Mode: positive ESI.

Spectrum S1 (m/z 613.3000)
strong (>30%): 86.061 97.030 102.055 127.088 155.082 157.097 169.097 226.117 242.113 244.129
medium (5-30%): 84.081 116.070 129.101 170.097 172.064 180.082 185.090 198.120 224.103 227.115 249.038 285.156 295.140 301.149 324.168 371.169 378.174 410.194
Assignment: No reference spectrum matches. Formula: undetermined. Fragments with one fitting formula: 116.070 C5H10NO2+, 102.055 C4H8NO2+, 86.061 C4H8NO+, 84.081 C5H10N+. Eluted at 1.5 min.

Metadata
Acquired on: maXis
Preparation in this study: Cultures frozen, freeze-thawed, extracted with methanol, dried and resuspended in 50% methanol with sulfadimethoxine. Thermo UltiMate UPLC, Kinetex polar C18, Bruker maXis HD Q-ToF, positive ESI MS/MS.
Medium: fecal culture medium with bile salts
Run type: medium control
Extract: methanol
Time: 72 h anaerobic incubation
Method: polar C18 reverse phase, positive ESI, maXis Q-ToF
Strain: Propionibacterium acnes HL110PA4
Title: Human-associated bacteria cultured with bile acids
